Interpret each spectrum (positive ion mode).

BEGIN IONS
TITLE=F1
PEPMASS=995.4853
145.0496 100
146.0530 32
147.0539 10
163.0602 32 C6H11O5+
164.0631 9
189.0759 16 C8H13O5+
231.0857 8 C10H15O6+
239.0911 26 C12H15O5+
240.0953 17
257.1024 34 C12H17O6+
258.1050 20 C19H14O+•
259.1078 11
275.1127 94 C12H19O7+
276.1159 63 C19H16O2+•
277.1175 35
278.1202 10
281.1905 9 C20H25O+
282.1927 9
299.2003 8 C20H27O2+
319.0864 15 C9H19O12+
325.1129 51 C12H21O10+
326.1157 32 C19H18O5+•
327.1187 30 C26H15+
328.1205 11
344.1056 8
969.3997 12
970.4028 20
971.4075 8
END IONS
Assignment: Likely formula C48H76O20 ([M+Na]+, ion C48H76NaO20+). Likely class: Prenol lipids. This scan alone may not settle the call. RT 332 s.
Structure candidates for C48H76O20 [M+Na]+, most likely first: CC1(C)CCC2(C(=O)OC3OC(CO)C(O)C(O)C3O)C(O)CC3(C)C(=CCC4C5(C)CCC(OC6OC(C(=O)O)C(O)C(O)C6OC6OC(CO)C(O)C(O)C6O)C(C)(C)C5CCC43C)C2C1: 0.16 | Calendasaponin B, CC1(C)CCC2(C(=O)OC3OC(CO)C(O)C(O)C3O)C(O)CC3(C)C(=CCC4C5(C)CCC(OC6OC(C(=O)O)C(O)C(OC7OC(CO)C(O)C(O)C7O)C6O)C(C)(C)C5CCC43C)C2C1: 0.09 | CC1(C)CCC2(C(=O)OC3OC(CO)C(O)C(O)C3O)CCC3(C)C(=CCC4C5(C)CCC(OC6OC(C(=O)O)C(O)C(O)C6OC6OC(CO)C(O)C(O)C6O)C(C)(CO)C5CCC43C)C2C1: 0.08 | CC1(C)CCC2(C(=O)OC3OC(CO)C(OC4OC(C(=O)O)C(O)C(O)C4O)C(O)C3O)C(O)CC3(C)C(=CCC4C5(C)CCC(OC6OC(CO)C(O)C(O)C6O)C(C)(C)C5CCC43C)C2C1 (in silico): 0.03 | not listed: 0.64

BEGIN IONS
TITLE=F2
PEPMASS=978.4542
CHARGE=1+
69.0341 8 C4H5O+
85.0290 15 C4H5O2+
95.0496 18 C6H7O+
97.0290 3
97.0652 39 C6H9O+
113.0600 100 C6H9O2+
115.0757 6 C6H11O2+
127.0392 9
145.0496 25
163.0601 14 C6H11O5+
239.0914 7 C12H15O5+
257.1019 9 C12H17O6+
275.1123 26 C12H19O7+
325.1133 11 C12H21O10+
END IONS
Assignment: Best ion formula, uncertain: C45H72NO22+. RT 333 s.

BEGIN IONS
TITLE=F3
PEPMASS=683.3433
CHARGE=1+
84.0450 7
113.0602 4
175.0392 12 C10H7O3+
207.0652 100 C11H11O4+
253.1953 4
279.2107 5 C21H27+
297.2214 17 C21H29O+
351.1077 3
369.1181 6 C17H21O9+
END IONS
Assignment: Best ion formula, uncertain: C36H52NaO11+. Another ion of the same compound would help confirm this. RT 335 s.

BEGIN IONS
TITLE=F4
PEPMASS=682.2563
95.0496 19 C6H7O+
97.0290 9 C5H5O2+
97.0652 31 C6H9O+
102.0553 6 C4H8NO2+
113.0600 80 C6H9O2+
115.0758 6 C6H11O2+
127.0392 19
145.0494 56
163.0600 15 C6H11O5+
173.0441 4
196.0963 10 C10H14NO3+
207.0653 5 C11H11O4+
228.0860 4
239.0919 7 C12H15O5+
246.0716 5
246.0971 100 C10H16NO6+
257.1019 9 C12H17O6+
271.0809 4
275.1122 18 C12H19O7+
289.0907 4
325.1125 7 C12H21O10+
488.9888 3
END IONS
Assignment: Best ion formula, uncertain: C28H44NO18+. RT 335 s.

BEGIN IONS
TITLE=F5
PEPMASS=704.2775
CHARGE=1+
81.0341 10 C5H5O+
97.0290 7 C5H5O2+
107.0861 7 C8H11+
109.0287 42 C6H5O2+
127.0391 33
145.1012 11 C11H13+
163.1117 53 C11H15O+
167.1064 40 C10H15O2+
169.0862 24 C9H13O3+
181.1220 27 C11H17O2+
185.1167 9 C10H17O3+
187.0598 7 C8H11O5+
191.1067 79 C12H15O2+
209.1173 67 C12H17O3+
227.1276 100 C12H19O4+
227.1489 7
299.1261 7
311.1490 12 C16H23O6+
313.1273 9 C15H21O7+
317.1373 14 C18H21O5+
335.1492 27 C18H23O6+
353.1591 61 C18H25O7+
361.0912 21 C18H17O8+
371.1691 22 C18H27O8+
461.1822 12 C24H29O9+
479.1921 21 C24H31O10+
497.2009 45 C24H33O11+
515.2123 14 C24H35O12+
END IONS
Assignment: Best ion formula, uncertain: C31H46NO17+. RT 335 s.

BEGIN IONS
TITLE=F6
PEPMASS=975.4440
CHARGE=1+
69.0344 8 C4H5O+
85.0290 26 C4H5O2+
95.0500 20 C6H7O+
97.0286 5 C5H5O2+
97.0653 49 C6H9O+
113.0600 100 C6H9O2+
115.0761 9 C6H11O2+
127.0394 14
145.0493 35
163.0605 13 C6H11O5+
257.1004 5
275.1126 15 C12H19O7+
280.8346 5
281.2193 5
325.1135 19 C12H21O10+
534.8827 5
747.1761 6
END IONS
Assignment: Best ion formula, uncertain: C46H71O22+. Likely class: Steroids and steroid derivatives. RT 336 s.

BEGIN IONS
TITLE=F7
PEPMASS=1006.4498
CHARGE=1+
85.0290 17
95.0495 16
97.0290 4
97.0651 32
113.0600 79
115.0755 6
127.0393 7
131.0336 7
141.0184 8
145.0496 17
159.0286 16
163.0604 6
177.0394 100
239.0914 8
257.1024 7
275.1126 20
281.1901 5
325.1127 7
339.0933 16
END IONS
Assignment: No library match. Formula: undetermined. Small ions: 115.0755 C6H11O2+, 113.0600 C6H9O2+, 97.0651 C6H9O+, 95.0495 C6H7O+, 85.0290 C4H5O2+. RT 337 s.

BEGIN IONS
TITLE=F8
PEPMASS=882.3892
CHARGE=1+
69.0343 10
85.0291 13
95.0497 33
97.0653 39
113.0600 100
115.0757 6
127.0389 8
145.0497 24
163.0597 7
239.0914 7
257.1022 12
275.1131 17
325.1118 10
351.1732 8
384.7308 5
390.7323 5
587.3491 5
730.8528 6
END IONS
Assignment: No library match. Formula: undetermined. Small ions: 115.0757 C6H11O2+, 113.0600 C6H9O2+, 97.0653 C6H9O+, 95.0497 C6H7O+, 85.0291 C4H5O2+, 69.0343 C4H5O+. RT 337 s.

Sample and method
Species: Huernia zebrina
Instrument: Orbitrap Fusion
Setting: botanical garden, adult live plants
Material: leaf
Dataset: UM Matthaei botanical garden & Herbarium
